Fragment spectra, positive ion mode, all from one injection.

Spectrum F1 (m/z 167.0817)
strong (>30%): 121.076 [C7H9N2+ loss of CH2O2] 167.082 [precursor]
medium (5-30%): 95.061 [C5H7N2+ loss of C3H4O2] 108.067 [C6H8N2+•] 109.076 [C6H9N2+ loss of C2H2O2] 110.083 122.059 [C7H8NO+ loss of CH3NO] 122.081 123.090 139.088
Result: Ion C8H11N2O2+, likely [M+H]+ of C8H10N2O2; structure open. Observed at 25 s.

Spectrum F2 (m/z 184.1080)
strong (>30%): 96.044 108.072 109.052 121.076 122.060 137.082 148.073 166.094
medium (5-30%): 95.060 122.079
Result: Ion C8H14N3O2+, likely [M+H]+ of C8H13N3O2; structure open. Observed at 30 s.

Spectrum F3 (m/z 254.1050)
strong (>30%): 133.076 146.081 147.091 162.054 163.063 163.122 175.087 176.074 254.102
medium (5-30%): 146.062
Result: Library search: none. Ranked ion formulas (unconfirmed): C12H17ClN3O+ (61% of fragment height). Low-mass fragments fit 146.081 C6H12NO3+. Observed at 32 s.

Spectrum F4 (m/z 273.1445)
strong (>30%): 109.076 [C6H9N2+ loss of C6H12O5] 151.086 [C8H11N2O+ loss of C4H10O4] 195.112 [C10H15N2O2+ loss of C2H6O3] 255.134 [C12H19N2O4+ loss of H2O] 273.144 [precursor]
medium (5-30%): 130.050 [C5H8NO3+ loss of C7H13NO2] 135.092 225.122 [C11H17N2O3+ loss of CH4O2] 237.124 [C12H17N2O3+ loss of 2 H2O] 271.160
Result: Ion C12H21N2O5+, likely [M+H]+ of C12H20N2O5; structure open. Observed at 35 s.

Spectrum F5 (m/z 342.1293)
strong (>30%): 130.050 [C5H8NO3+] 192.065 [C10H10NO3+ loss of C4H10N2O4] 220.060 [C11H10NO4+ loss of C3H10N2O3] 237.087 [C11H13N2O4+ loss of C3H7NO3] 248.056 [C12H10NO5+ loss of C2H10N2O2] 265.081 [C12H13N2O5+ loss of C2H7NO2]
medium (5-30%): 204.065 [C11H10NO3+ loss of C3H10N2O4] 219.077 [C11H11N2O3+ loss of C3H9NO4] 222.076 [C11H12NO4+ loss of C3H8N2O3] 262.070 [C13H12NO5+ loss of CH8N2O2]
Result: Ion C14H20N3O7+, likely [M+NH4]+ of C14H16N2O7; structure open. Observed at 44 s.

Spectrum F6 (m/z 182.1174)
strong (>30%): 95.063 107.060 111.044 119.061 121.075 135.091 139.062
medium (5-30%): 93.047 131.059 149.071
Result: Best ion formula, uncertain: C10H16NO2+. Some main peaks are unassigned, so the spectrum may be mixed. Observed at 47 s.

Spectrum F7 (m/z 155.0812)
strong (>30%): 120.044 [C7H6NO+ loss of H2O + NH3]
medium (5-30%): 84.084 92.050 [C6H6N+ loss of CH5NO2] 93.054 94.065 [C6H8N+ loss of CH3NO2] 95.069 107.062 109.074 121.045 121.074
Result: Composition C7H11N2O2+; not identified further. A better scan would help confirm this. Observed at 56 s.

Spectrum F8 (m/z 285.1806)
strong (>30%): 121.075 [C7H9N2+ loss of C7H16O4] 147.092 193.097
medium (5-30%): 138.019 [C6H4NO3+ loss of C8H21NO] 163.086 175.088 192.064 210.078 211.106 [C10H15N2O3+ loss of C4H10O] 229.120 [C10H17N2O4+ loss of C4H8]
Result: Best ion formula, uncertain: C14H25N2O4+. Observed at 66 s.

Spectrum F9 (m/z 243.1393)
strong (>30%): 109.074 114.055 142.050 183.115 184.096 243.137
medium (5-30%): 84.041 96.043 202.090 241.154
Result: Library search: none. No formula scored well. Observed at 70 s.

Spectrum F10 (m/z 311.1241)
strong (>30%): 136.062 [C4H10NO4+ loss of C10H9NO2] 146.060 [C9H8NO+ loss of C5H11NO5] 164.068 205.061 [C10H9N2O3+ loss of C4H10O3] 233.055 [C11H9N2O4+ loss of C3H10O2]
medium (5-30%): 165.067 207.074 234.058 257.056 293.114 [C14H17N2O5+ loss of H2O]
Result: Likely Glutamyltyrosine, NC(CCC(=O)NC(Cc1ccc(O)cc1)C(=O)O)C(=O)O (C14H18N2O6, [M+H]+). Likely class: Carboxylic acids and derivatives. A better scan would help confirm this. Observed at 71 s.
Chance of each structure for C14H18N2O6 [M+H]+: Glutamyltyrosine, NC(CCC(=O)NC(Cc1ccc(O)cc1)C(=O)O)C(=O)O 81%; other 19%

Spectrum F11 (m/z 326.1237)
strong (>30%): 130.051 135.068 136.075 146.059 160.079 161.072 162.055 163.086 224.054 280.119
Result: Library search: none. No formula scored well. Losses from the precursor: CH2O2 to 280.119, C6H12O6 to 146.059. Observed at 74 s.

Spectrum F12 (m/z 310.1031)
strong (>30%): 205.061 [C10H9N2O3+ loss of C3H7NO3] 233.056 [C11H9N2O4+ loss of C2H7NO2]
medium (5-30%): 95.063 127.038 [C6H7O3+ loss of C7H9N3O3] 136.075 [C8H10NO+ loss of C5H6N2O5] 163.087 [C9H11N2O+ loss of C4H5NO5] 179.082 [C9H11N2O2+ loss of C4H5NO4] 247.073 [C12H11N2O4+ loss of CH5NO2] 257.055 [C13H9N2O4+ loss of 2 H2O + NH3] 291.134
Result: Best ion formula, uncertain: C13H16N3O6+. Observed at 75 s.

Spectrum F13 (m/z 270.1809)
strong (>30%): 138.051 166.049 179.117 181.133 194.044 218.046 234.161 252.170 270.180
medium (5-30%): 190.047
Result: Composition C13H24N3O3+; not identified further. This ion alone may not settle the call. Observed at 79 s.

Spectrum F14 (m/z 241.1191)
strong (>30%): 95.061 [C5H7N2+ loss of C6H10O4] 109.076 [C6H9N2+ loss of C5H8O4] 137.070 [C7H9N2O+ loss of C4H8O3] 241.119 [precursor]
medium (5-30%): 136.075 [C8H10NO+ loss of C3H7NO3] 150.091 [C9H12NO+ loss of C2H5NO3] 151.090 181.098 223.109 [C11H15N2O3+ loss of H2O] 239.141
Result: Best ion formula, uncertain: C11H17N2O4+. Observed at 86 s.
Chance of each structure for C11H16N2O4 [M+H]+: COc1c(C2(C(O)C(=O)O)CC2)c(C)nn1C 19%; other 81%

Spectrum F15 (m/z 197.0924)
strong (>30%): 106.029 [C6H4NO+ loss of C3H9NO2] 109.076 [C6H9N2+ loss of C3H4O3] 110.083 123.055 [C6H7N2O+ loss of C3H6O2] 123.092 [C7H11N2+ loss of C2H2O3] 124.100 137.106 152.070 [C8H10NO2+ loss of CH3NO] 165.102 181.134
Result: Ion C9H13N2O3+, likely [M+H]+ of C9H12N2O3; structure open. Observed at 87 s.

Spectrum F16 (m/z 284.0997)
strong (>30%): 151.085 152.057 [C5H6N5O+ loss of C5H8O4] 163.086 [C9H11N2O+ loss of CH3N3O4] 179.082 [C9H11N2O2+ loss of CH3N3O3] 191.081 [C8H9N5O+•]
medium (5-30%): 135.092 149.070 [C8H9N2O+ loss of C2H5N3O4] 161.072 [C9H9N2O+ loss of CH5N3O4] 195.147 205.098
Result: Best ion formula, uncertain: C10H14N5O5+. A better scan would help confirm this. Observed at 89 s.

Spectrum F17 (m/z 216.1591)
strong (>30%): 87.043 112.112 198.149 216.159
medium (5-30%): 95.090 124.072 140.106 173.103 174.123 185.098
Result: Ion C11H22NO3+, likely [M+H]+ of C11H21NO3; structure open. Some main peaks are unassigned, so the spectrum may be mixed. Observed at 90 s.

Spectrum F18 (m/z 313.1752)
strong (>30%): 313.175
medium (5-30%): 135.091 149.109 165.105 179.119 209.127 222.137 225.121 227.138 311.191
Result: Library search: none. No formula scored well. Observed at 92 s.

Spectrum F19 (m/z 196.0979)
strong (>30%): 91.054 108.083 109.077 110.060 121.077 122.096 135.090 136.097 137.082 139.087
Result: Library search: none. Ranked ion formulas (unconfirmed): C10H14NO3+ (39% of fragment height). Losses from the precursor: C2H2O3 to 122.096. Low-mass fragments fit 122.096 C8H12N+, 91.054 C7H7+. Commonly read as 91.054 (benzyl or tropylium), though other structures fit. Observed at 98 s.

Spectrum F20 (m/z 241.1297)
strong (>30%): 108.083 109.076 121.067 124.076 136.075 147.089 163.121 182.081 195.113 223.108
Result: Possibly a dimer of the ion at 121.067. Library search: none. No formula scored well. Low-mass fragments fit 109.076 C6H9N2+. Observed at 99 s.

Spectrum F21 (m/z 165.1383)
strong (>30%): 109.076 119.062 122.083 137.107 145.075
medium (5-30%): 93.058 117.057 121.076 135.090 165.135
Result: Ion C10H17N2+, likely [M+H]+ of C10H16N2; structure open. Observed at 100 s.

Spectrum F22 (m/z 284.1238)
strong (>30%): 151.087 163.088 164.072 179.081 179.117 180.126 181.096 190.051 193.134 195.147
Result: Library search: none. Ranked ion formulas (unconfirmed): C12H18N3O5+ (65% of fragment height). Observed at 108 s.

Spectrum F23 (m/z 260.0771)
strong (>30%): 86.059 [C4H8NO+ loss of C6H6O6] 126.055 [C6H8NO2+ loss of C4H6O5] 139.002 152.071 [C8H10NO2+ loss of C2H4O5] 154.050 [C7H8NO3+ loss of C3H6O4] 168.027 168.065 [C8H10NO3+ loss of C2H4O4] 178.050 [C9H8NO3+ loss of CH6O4] 196.060 [C9H10NO4+ loss of CH2O2 + H2O] 224.052
Result: Best ion formula, uncertain: C10H14NO7+. Observed at 111 s.

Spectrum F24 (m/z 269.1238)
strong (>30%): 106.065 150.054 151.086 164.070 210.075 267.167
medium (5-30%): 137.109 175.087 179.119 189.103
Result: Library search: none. No formula scored well. Low-mass fragments fit 106.065 C7H8N+. Observed at 133 s.

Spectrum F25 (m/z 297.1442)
strong (>30%): 148.111 [C10H14N+ loss of C4H7NO5] 176.108 [C11H14NO+ loss of C3H7NO4] 177.103 [C10H13N2O+ loss of C4H8O4] 193.097 [C10H13N2O2+ loss of C4H8O3] 205.098 [C11H13N2O2+ loss of C3H8O3] 219.111 [C12H15N2O2+ loss of C2H6O3] 221.127 [C12H17N2O2+ loss of C2H4O3] 279.134 [C14H19N2O4+ loss of H2O] 295.164 297.144 [precursor]
Result: Best ion formula, uncertain: C14H21N2O5+. Observed at 135 s.

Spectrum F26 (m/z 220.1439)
strong (>30%): 93.045 [C5H5N2+ loss of C7H13NO] 148.088 [C10H12O+•] 175.123 [C11H15N2+ loss of CH3NO] 176.081 [C9H10N3O+ loss of C3H8] 220.144 [precursor]
medium (5-30%): 118.069 133.074 134.081 149.105 175.084
Result: Best ion formula, uncertain: C12H18N3O+. Observed at 136 s.

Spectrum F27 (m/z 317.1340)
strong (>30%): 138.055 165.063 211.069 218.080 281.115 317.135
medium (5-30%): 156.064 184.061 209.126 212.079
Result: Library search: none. Ranked ion formulas (unconfirmed): C13H21N2O7+ (74% of fragment height). If right, neutral C13H20N2O7, [M+H]+. Assuming C13H21N2O7+: main product ions: 281.115 C13H17N2O5+, 218.080 C12H12NO3+, 184.061 C8H10NO4+, 156.064 C7H10NO3+, 138.055 C7H8NO2+. Observed at 138 s.

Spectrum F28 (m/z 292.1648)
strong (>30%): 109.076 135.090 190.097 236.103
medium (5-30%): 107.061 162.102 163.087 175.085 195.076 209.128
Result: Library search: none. Ranked ion formulas (unconfirmed): C15H22N3O3+ (74% of fragment height). Losses from the precursor: C4H8 to 236.103. Low-mass fragments fit 109.076 C6H9N2+. Observed at 144 s.

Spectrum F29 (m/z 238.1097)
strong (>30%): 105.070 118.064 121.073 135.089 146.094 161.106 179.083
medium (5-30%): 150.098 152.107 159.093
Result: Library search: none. No formula scored well. Low-mass fragments fit 105.070 C8H9+. Observed at 149 s.

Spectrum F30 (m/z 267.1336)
strong (>30%): 160.099 [C10H12N2+•] 161.107 [C10H13N2+ loss of C3H6O4] 179.153 [C11H19N2+ loss of C2O4] 189.101 [C11H13N2O+ loss of C2H6O3]
medium (5-30%): 135.092 137.105 147.090 159.092 [C10H11N2+ loss of C3H8O4] 227.136 267.133 [precursor]
Result: Best ion formula, uncertain: C13H19N2O4+. Observed at 149 s.

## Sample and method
Organism: Solanum tuberosum
MS platform: maXis Impact
Preparation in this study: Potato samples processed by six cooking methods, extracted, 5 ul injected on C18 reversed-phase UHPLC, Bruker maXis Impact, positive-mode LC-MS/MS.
Flesh color: White
Treatment: Chips
Strain: Russet Burbank
Material: potato tuber
Method: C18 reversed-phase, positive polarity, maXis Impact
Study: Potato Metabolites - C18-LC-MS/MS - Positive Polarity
